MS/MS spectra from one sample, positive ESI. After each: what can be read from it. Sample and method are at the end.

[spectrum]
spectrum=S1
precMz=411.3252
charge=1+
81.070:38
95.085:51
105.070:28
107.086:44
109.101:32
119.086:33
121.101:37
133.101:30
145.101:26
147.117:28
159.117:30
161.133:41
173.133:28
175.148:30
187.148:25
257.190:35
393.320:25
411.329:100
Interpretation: Fragments with one fitting formula: 161.133 C12H17+, 121.101 C9H13+, 107.086 C8H11+, 95.085 C7H11+, 81.070 C6H9+. tR 4.7 min.

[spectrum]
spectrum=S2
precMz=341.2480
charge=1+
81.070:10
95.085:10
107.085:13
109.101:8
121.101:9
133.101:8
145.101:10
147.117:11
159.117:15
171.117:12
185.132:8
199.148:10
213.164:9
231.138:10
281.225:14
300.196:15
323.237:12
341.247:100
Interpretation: Neutral losses: H2O to 323.237. Likely formula C23H36O4 ([M+H-2H2O]+, ion C23H33O2+). Likely class: Steroids and steroid derivatives. tR 4.6 min.
Ranked candidates for C23H36O4 [M+H-2H2O]+: 8% CC(CC(=O)O)C1CCC2C3C=CC4CC(O)CCC4(C)C3CC(O)C12C; 3% CC(CC(=O)O)C1C=CC2C3C(O)CC4CC(O)CCC4(C)C3CCC12C (in silico); 89% not listed

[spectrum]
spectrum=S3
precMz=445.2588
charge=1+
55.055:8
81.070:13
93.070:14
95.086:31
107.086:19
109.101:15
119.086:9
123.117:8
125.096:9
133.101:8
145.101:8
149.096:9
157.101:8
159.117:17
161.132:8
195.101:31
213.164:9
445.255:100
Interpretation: Fragments with one fitting formula: 159.117 C12H15+, 109.101 C8H13+, 107.086 C8H11+, 95.086 C7H11+, 93.070 C7H9+. tR 4.5 min.

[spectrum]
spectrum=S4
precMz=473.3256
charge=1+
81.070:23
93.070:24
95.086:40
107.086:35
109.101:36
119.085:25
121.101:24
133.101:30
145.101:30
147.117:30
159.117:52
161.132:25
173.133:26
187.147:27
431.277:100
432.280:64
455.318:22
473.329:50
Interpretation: Likely formula C29H44O5 ([M+H]+, ion C29H45O5+). tR 4.5 min.

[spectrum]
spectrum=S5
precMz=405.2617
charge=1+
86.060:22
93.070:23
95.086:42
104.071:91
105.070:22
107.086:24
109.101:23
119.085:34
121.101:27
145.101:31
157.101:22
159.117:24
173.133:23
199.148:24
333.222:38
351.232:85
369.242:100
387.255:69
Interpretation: Neutral losses: 2 H2O to 369.242, 3 H2O to 351.232. Fragments with one fitting formula: 145.101 C11H13+, 121.101 C9H13+, 119.085 C9H11+, 104.071 C4H10NO2+, 95.086 C7H11+. tR 4.5 min.

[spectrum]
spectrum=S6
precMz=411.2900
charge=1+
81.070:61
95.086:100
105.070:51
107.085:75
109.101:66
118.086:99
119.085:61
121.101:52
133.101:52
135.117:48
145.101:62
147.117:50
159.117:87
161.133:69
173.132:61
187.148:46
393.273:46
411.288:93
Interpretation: The ion is C27H39O3+. A better scan would help confirm this. tR 4.7 min.
Ranked candidates: 6% CC(=O)OC1CC2C3(C)CCCC(C)(C)C3CCC2(C)C2CC=C(C=O)C(C=O)C12C as [M+H-H2O]+; 3% CC(C=CC(O)C(C)(C)C(=O)O)C1CCC2C(=CC=C3CC(O)CC(O)C3)CCCC21C as [M+H-2H2O]+; 3% CC(=O)OC1CCC2(C)C3CCC4(C)C(CC5CCCCC54C(C)=O)C3CC3OC32C1 as [M+H-H2O]+; 88% not listed

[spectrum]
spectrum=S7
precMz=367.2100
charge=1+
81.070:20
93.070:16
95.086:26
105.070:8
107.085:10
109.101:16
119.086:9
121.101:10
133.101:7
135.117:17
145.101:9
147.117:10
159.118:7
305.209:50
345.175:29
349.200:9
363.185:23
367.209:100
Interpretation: Neutral losses: H2O to 349.200. Best ion formula, uncertain: C18H32NaO6+. A better scan would help confirm this. tR 4.7 min.

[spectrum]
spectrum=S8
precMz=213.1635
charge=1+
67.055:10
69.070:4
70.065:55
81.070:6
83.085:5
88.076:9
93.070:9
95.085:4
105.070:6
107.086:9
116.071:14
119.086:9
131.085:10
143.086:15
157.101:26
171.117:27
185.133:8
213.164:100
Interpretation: Neutral losses: C2H4 to 185.133, C3H6 to 171.117, C4H8 to 157.101. Fragments with one fitting formula: 171.117 C13H15+, 157.101 C12H13+, 143.086 C11H11+, 131.085 C10H11+, 67.055 C5H7+. tR 4.6 min.

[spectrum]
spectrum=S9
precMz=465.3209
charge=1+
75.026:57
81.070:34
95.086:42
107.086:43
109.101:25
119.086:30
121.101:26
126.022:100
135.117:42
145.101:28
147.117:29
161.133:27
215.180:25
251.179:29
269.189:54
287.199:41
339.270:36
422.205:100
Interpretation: Likely formula C27H44O6 ([M+H]+, ion C27H45O6+). Likely class: Steroids and steroid derivatives. A better scan would help confirm this. tR 4.7 min.

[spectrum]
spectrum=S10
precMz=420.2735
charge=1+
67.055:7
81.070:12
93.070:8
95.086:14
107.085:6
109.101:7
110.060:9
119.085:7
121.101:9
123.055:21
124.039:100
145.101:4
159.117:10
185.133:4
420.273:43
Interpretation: Fragments with one fitting formula: 159.117 C12H15+, 124.039 C6H6NO2+, 95.086 C7H11+, 81.070 C6H9+. Formula candidates: C24H38NO5+ 0.88. tR 4.5 min.

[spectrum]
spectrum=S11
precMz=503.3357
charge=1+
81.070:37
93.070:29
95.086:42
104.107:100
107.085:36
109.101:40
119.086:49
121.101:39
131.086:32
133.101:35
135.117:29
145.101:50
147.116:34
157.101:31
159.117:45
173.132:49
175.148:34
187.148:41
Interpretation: The ion is C30H47O6+. tR 4.6 min.

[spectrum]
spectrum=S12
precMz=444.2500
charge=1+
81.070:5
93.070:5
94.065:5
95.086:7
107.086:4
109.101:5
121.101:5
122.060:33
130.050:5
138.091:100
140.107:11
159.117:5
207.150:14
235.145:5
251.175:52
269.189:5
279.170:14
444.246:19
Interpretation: Fragments with one fitting formula: 140.107 C8H14NO+, 138.091 C8H12NO+, 122.060 C7H8NO+, 95.086 C7H11+, 93.070 C7H9+. Formula candidates: C24H34N3O5+ 0.09. tR 4.7 min.

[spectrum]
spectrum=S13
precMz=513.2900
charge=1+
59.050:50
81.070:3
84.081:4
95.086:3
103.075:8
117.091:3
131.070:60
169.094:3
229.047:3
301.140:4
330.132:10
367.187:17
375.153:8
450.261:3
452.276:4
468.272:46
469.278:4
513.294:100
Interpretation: Fragments with one fitting formula: 131.070 C6H11O3+, 117.091 C6H13O2+, 103.075 C5H11O2+, 84.081 C5H10N+, 59.050 C3H7O+. tR 4.6 min.

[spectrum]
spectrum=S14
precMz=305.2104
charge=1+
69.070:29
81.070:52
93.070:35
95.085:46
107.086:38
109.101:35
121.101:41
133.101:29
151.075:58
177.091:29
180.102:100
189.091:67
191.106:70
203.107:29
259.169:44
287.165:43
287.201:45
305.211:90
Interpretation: Neutral losses: H2O to 287.201, C2H6O to 259.169. Best ion formula, uncertain: C19H29O3+. tR 4.5 min.

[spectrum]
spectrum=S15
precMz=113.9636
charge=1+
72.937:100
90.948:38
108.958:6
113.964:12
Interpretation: Likely iron adduct ion: FeC2H4NO+. tR 4.7 min.

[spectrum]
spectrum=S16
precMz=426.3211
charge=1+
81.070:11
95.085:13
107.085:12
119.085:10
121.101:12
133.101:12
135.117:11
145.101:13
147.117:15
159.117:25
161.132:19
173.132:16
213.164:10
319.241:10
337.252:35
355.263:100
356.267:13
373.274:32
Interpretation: Likely Muricholic acid, CC(CCC(=O)O)C1CCC2C3C(O)C(O)C4CC(O)CCC4(C)C3CCC12C (C24H40O5, [M+NH4]+). Likely class: Steroids and steroid derivatives. tR 4.5 min.
Ranked candidates for C24H40O5 [M+NH4]+: 73% Muricholic acid, CC(CCC(=O)O)C1CCC2C3C(O)C(O)C4CC(O)CCC4(C)C3CCC12C; 5% CC(CCC(=O)O)C1CCC2C3C(O)CC4CC(O)CCC4(C)C3C(O)CC12C; 22% not listed

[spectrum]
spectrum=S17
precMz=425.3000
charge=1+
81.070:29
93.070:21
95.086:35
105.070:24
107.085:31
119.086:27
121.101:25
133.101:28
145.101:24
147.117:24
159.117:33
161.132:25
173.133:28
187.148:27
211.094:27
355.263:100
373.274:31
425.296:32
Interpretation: Fragments with one fitting formula: 159.117 C12H15+, 133.101 C10H13+, 107.085 C8H11+, 95.086 C7H11+, 81.070 C6H9+. tR 4.7 min.

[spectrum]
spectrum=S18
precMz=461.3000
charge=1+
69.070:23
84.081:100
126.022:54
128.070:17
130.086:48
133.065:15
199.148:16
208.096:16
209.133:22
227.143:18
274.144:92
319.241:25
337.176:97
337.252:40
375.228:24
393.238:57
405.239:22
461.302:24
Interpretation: Neutral losses: C4H8 to 405.239, C5H8 to 393.238. Likely formula C26H40N2O5 ([M+H]+, ion C26H41N2O5+). tR 4.7 min.

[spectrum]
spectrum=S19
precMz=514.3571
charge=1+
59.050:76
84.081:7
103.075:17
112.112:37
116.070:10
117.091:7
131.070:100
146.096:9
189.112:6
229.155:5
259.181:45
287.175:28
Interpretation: Best ion formula, uncertain: C24H52NO10+. tR 4.7 min.

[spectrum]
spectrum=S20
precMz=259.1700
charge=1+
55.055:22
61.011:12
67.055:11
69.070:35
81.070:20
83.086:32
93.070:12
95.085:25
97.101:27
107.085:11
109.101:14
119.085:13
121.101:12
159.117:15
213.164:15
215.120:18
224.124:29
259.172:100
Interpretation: Neutral losses: CH2O2 to 213.164. Fragments with one fitting formula: 97.101 C7H13+, 95.085 C7H11+, 83.086 C6H11+, 69.070 C5H9+, 55.055 C4H7+. tR 4.7 min.

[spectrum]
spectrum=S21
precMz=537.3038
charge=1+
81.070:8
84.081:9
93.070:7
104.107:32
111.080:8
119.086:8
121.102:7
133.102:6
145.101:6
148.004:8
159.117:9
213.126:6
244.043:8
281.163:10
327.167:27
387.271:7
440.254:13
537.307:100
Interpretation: Likely formula C28H42N4O5 ([M+Na]+, ion C28H42N4NaO5+). Another ion of the same compound would help confirm this. tR 4.7 min.

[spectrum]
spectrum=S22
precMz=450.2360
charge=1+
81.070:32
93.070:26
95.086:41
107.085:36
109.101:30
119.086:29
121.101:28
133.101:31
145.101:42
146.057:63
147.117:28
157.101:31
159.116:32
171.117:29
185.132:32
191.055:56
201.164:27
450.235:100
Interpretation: Fragments with one fitting formula: 159.116 C12H15+, 145.101 C11H13+, 107.085 C8H11+, 95.086 C7H11+, 81.070 C6H9+. tR 4.6 min.

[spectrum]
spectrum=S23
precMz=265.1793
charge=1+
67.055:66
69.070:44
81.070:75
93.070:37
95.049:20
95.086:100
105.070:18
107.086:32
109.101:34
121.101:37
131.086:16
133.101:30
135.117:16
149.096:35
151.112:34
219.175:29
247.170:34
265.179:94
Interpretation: Neutral losses: CH2O2 to 219.175. Fragments with one fitting formula: 95.086 C7H11+, 93.070 C7H9+, 81.070 C6H9+, 69.070 C5H9+, 67.055 C5H7+. tR 4.6 min.

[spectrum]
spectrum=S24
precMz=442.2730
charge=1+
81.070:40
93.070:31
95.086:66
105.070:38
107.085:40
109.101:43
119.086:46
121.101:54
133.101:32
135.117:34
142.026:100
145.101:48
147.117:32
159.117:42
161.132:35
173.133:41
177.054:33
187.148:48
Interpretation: Fragments with one fitting formula: 145.101 C11H13+, 121.101 C9H13+, 119.086 C9H11+, 109.101 C8H13+, 95.086 C7H11+. Formula candidates: C22H40N3O4S+ 0.37. tR 4.5 min.

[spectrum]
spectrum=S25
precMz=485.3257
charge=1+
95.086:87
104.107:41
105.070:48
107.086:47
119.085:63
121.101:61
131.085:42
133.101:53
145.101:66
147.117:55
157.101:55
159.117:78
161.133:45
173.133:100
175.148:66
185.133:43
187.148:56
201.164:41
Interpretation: Likely formula C30H44O5 ([M+H]+, ion C30H45O5+). tR 4.6 min.

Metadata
Organism or sample type: Mus musculus
Acquired on: Q Exactive
Method: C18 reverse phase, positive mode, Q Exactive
Treatment: MV
Time: pre sleep deprivation
Strain: C57BL/6N
Extract: methanol-water (1:1)
Latitude and longitude as deposited: 42.06 N, 87.67 W
Material: stool
Sleep: sleep deprivation
Project: ONR Primary - Stool
Keywords: sleep, GNPS, ONR, Stool, Metabolomics
